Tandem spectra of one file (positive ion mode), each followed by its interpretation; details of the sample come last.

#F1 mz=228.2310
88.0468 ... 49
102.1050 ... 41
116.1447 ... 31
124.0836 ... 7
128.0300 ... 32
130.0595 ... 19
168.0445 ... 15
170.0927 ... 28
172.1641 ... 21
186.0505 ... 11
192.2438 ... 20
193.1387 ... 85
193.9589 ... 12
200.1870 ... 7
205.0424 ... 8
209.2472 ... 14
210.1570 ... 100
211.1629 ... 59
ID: Best ion formula, uncertain: C14H30NO+. This scan alone may not settle the call. Much of the strong signal is not assigned to this ion. Retention time: 1323 s.

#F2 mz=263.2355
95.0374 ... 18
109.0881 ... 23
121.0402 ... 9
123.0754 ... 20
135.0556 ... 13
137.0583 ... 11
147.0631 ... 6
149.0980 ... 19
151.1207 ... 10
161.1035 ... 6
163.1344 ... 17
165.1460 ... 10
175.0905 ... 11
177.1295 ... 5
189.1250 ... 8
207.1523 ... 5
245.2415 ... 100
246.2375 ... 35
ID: Ion formula C18H31O+; adduct and structure open. This scan alone may not settle the call. Much of the strong signal is not assigned to this ion. Retention time: 1331 s.

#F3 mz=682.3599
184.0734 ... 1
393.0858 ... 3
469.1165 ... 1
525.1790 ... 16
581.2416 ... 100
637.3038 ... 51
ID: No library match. Formula candidates: C31H56NO15+ 0.69. Under C31H56NO15+: main product ions: 637.3038 C29H49O15+, 581.2416 C25H41O15+, 525.1790 C21H33O15+. Losses from the precursor: C2H7N to 637.3038. Retention time: 1385 s.

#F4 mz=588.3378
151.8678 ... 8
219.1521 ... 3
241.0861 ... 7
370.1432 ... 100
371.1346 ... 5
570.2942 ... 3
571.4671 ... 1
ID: Best ion formula, uncertain: C33H47N3NaO5+. This scan alone may not settle the call. Retention time: 1355 s.

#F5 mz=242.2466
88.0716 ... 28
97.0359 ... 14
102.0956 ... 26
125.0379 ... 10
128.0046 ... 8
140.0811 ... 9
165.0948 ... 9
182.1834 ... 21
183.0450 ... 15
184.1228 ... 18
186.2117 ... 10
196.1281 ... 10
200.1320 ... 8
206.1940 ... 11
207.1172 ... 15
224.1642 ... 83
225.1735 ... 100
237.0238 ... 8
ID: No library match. Formula: undetermined. Retention time: 1314 s.

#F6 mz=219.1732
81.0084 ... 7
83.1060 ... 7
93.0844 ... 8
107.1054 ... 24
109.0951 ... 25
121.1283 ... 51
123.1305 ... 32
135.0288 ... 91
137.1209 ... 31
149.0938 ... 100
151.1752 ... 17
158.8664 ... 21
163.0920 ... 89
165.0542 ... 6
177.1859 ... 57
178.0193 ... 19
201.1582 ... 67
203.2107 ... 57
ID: Best ion formula, uncertain: C15H23O+. This scan alone may not settle the call. Much of the strong signal is not assigned to this ion. Retention time: 1358 s.

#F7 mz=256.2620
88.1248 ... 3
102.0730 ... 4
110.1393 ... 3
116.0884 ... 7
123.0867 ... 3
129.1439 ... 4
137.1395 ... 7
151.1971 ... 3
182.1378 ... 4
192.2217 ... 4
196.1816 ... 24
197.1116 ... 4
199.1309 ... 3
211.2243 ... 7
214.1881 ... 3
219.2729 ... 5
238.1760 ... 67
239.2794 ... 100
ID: Best ion formula, uncertain: C16H34NO+. This scan alone may not settle the call. Much of the strong signal is not assigned to this ion. Retention time: 1347 s.

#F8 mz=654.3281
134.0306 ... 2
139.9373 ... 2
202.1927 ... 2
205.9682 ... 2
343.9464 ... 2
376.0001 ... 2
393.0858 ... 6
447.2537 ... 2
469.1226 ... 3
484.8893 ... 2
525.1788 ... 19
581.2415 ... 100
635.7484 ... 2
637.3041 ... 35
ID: Best ion formula, uncertain: C33H54NO8P2+. (p = 0.58). Retention time: 1359 s.
Possible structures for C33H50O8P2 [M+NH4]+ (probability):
  0.33 CC(C)(C)c1ccc(OP2(=O)OCC3(CO2)COP(=O)(Oc2ccc(C(C)(C)C)cc2C(C)(C)C)OC3)c(C(C)(C)C)c1
  0.67 other
Peak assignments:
  m/z 393.0858 C15H23O8P2+
  m/z 525.1788 C25H35O8P2+
  m/z 581.2415 C29H43O8P2+ loss of C4H11N
  m/z 637.3041 C33H51O8P2+ loss of NH3

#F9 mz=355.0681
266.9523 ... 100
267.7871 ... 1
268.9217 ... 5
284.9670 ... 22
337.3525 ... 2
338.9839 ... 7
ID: Likely inorganic or metal-containing ion. (p = 0.65). Retention time: 1338 s.

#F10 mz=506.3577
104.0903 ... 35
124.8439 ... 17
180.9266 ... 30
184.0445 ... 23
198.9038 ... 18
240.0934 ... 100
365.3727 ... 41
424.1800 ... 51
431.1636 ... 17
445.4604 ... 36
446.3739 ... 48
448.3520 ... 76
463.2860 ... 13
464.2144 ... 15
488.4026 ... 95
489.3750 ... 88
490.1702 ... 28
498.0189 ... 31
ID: Best ion formula, uncertain: C26H53NO6P+. Retention time: 1320 s.

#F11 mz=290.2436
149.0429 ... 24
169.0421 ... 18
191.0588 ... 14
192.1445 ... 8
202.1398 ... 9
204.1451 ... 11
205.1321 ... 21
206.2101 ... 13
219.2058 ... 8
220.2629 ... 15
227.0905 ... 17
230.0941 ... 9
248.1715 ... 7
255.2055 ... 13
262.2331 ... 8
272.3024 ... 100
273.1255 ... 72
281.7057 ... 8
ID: Ion formula C17H33NNaO+; adduct and structure open. This ion alone may not settle the call. Much of the strong signal is not assigned to this ion. Retention time: 1325 s.

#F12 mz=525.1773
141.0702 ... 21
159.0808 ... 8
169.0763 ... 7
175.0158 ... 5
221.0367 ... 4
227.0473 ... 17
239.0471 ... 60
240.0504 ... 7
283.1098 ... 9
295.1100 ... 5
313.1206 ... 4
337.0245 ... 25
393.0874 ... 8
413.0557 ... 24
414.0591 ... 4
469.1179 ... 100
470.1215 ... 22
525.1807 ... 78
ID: Ion C25H35O8P2+, likely [M+H]+ of C25H34O8P2; structure open. (p = 0.75). Retention time: 1375 s.
Possible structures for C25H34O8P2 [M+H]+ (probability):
  0.12 CC(C)(C)c1ccc(OP2(=O)OCC3(CO2)COP(=O)(Oc2ccc(C(C)(C)C)cc2)OC3)cc1 (in silico)
  0.05 CC(C)(C)c1ccccc1OP1(=O)OCC2(CO1)COP(=O)(Oc1ccccc1C(C)(C)C)OC2 (in silico)
  0.83 other
Peak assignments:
  m/z 141.0702 C11H9+
  m/z 159.0808 C11H11O+
  m/z 175.0158 C6H8O4P+
  m/z 227.0473 C10H12O4P+
  m/z 239.0471 C11H12O4P+
  m/z 283.1098 C14H20O4P+
  m/z 295.1100 C15H20O4P+
  m/z 337.0245 C11H15O8P2+
  m/z 393.0874 C22H18O5P+
  m/z 413.0557 C17H19O8P2+
  m/z 469.1179 C21H27O8P2+ loss of C4H8
  m/z 525.1807 C25H35O8P2+ (precursor)

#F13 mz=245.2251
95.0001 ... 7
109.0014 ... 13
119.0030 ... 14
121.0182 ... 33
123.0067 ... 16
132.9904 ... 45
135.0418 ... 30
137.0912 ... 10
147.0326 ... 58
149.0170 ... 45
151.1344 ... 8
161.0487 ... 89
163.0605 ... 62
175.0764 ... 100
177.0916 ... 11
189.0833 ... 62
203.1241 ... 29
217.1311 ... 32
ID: Best ion formula, uncertain: C18H29+. Possibly formed in the source. Much of the strong signal is not assigned to this ion. Retention time: 1306 s.

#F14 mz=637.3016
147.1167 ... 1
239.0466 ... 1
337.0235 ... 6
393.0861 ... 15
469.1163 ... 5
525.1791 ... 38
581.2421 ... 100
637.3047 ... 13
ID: Best ion formula, uncertain: C33H51O8P2+. This ion alone may not settle the call. (p = 0.68). Retention time: 1358 s.
Peak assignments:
  m/z 337.0235 C11H15O8P2+
  m/z 393.0861 C15H23O8P2+
  m/z 469.1163 C21H27O8P2+
  m/z 525.1791 C25H35O8P2+
  m/z 581.2421 C29H43O8P2+ loss of C4H8
  m/z 637.3047 C33H51O8P2+ (precursor)

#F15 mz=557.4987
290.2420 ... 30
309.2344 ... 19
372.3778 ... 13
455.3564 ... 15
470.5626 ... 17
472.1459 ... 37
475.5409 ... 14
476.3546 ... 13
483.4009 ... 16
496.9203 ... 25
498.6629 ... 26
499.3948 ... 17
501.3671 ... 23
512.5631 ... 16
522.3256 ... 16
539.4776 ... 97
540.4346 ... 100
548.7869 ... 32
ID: Ion formula C34H66N2NaO2+; adduct and structure open. This ion alone may not settle the call. Much of the strong signal is not assigned to this ion. Retention time: 1350 s.

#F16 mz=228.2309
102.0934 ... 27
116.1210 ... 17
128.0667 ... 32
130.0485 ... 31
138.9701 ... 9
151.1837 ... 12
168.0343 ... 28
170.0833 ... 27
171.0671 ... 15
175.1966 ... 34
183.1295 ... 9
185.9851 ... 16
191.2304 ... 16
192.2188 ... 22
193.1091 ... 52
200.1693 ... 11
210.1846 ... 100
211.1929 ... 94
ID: Best ion formula, uncertain: C14H30NO+. This scan alone may not settle the call. Much of the strong signal is not assigned to this ion. Retention time: 1387 s.

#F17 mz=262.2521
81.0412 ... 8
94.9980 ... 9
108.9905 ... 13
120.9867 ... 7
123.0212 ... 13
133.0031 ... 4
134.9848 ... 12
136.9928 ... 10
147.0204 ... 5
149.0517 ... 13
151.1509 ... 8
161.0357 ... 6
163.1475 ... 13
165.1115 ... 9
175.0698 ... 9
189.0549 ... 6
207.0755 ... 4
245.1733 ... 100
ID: Best ion formula, uncertain: C18H32N+. This scan alone may not settle the call. Much of the strong signal is not assigned to this ion. Retention time: 1295 s.

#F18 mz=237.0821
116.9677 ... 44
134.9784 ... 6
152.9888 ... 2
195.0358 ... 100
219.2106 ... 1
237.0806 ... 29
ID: Reads as calcium adduct ion (CaC8H21O3S+). (p = 0.93). Retention time: 1344 s.

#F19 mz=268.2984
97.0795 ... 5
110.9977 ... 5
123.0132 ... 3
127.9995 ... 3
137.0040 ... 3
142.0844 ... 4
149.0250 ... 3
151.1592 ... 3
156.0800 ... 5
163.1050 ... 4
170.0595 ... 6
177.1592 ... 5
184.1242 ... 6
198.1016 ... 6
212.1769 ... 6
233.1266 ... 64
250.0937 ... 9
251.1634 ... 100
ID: Best ion formula, uncertain: C18H38N+. Much of the strong signal is not assigned to this ion. Retention time: 1309 s.

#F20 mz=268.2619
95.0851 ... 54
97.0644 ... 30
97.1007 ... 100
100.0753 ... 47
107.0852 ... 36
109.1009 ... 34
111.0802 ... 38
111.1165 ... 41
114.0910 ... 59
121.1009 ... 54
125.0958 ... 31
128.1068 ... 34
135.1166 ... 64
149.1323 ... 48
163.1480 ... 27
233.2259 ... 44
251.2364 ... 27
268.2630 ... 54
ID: Likely the lipid FA 17:1 amide (C17H33NO, [M+H]+). (p = 0.80). Retention time: 1368 s.
Peak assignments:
  m/z 95.0851 C7H11+
  m/z 97.0644 C6H9O+
  m/z 97.1007 C7H13+
  m/z 100.0753 C5H10NO+
  m/z 107.0852 C8H11+
  m/z 109.1009 C8H13+
  m/z 111.0802 C7H11O+
  m/z 111.1165 C8H15+
  m/z 114.0910 C6H12NO+
  m/z 121.1009 C9H13+
  m/z 125.0958 C8H13O+
  m/z 128.1068 C7H14NO+
  m/z 135.1166 C10H15+
  m/z 233.2259 C17H29+ loss of H2O + NH3
  m/z 251.2364 C17H31O+ loss of NH3
  m/z 268.2630 C17H34NO+ (precursor)

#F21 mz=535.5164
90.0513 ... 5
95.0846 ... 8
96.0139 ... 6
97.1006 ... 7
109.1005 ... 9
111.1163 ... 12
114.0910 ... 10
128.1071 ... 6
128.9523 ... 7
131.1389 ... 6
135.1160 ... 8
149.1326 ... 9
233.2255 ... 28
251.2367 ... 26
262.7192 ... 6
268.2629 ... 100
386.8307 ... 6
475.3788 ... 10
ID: Best ion formula, uncertain: C34H67N2O2+. (p = 0.81). Retention time: 1329 s.
Peak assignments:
  m/z 95.0846 C7H11+
  m/z 97.1006 C7H13+
  m/z 109.1005 C8H13+
  m/z 111.1163 C8H15+
  m/z 114.0910 C6H12NO+
  m/z 128.1071 C7H14NO+
  m/z 135.1160 C10H15+
  m/z 149.1326 C11H17+
  m/z 233.2255 C17H29+
  m/z 251.2367 C17H31O+
  m/z 268.2629 C17H34NO+

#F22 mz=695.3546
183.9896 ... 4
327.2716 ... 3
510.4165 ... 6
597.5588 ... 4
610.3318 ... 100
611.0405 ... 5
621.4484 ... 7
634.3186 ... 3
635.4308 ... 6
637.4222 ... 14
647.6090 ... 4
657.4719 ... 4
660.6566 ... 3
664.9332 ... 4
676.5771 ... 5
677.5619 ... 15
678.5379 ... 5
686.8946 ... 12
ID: Best ion formula, uncertain: C35H57N2O8P2+. This ion alone may not settle the call. Retention time: 1361 s.

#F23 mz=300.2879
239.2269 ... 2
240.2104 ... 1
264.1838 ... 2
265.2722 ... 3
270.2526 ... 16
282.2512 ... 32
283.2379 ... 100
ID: Best ion formula, uncertain: C18H38NO2+. Much of the strong signal is not assigned to this ion. Retention time: 1356 s.

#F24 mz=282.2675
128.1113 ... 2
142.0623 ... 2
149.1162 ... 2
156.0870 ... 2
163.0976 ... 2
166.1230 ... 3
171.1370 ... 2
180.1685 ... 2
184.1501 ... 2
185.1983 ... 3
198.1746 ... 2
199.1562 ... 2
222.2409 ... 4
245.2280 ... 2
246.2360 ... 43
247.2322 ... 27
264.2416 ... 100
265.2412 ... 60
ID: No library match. Formula: undetermined. Losses from the precursor: NH3 to 265.2412, H2O + NH3 to 247.2322. Retention time: 1343 s.

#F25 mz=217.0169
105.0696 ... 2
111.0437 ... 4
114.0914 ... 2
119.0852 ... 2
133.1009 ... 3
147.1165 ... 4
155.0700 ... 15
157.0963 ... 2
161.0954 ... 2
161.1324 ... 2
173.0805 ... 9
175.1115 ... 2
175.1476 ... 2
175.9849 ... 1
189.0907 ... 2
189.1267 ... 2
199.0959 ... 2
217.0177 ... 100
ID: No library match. Formula: undetermined. Fragments with one fitting formula: 111.0437 C6H7O2+. Retention time: 1317 s.

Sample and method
Source: Homo sapiens
Mass spectrometer: LTQ Orbitrap Velos
Sample metadata: method: lipidomics, positive mode; material: Calu-3 2B4 cells; time: 12 hours; treatment: MERS-CoV expressing RFP infection
Data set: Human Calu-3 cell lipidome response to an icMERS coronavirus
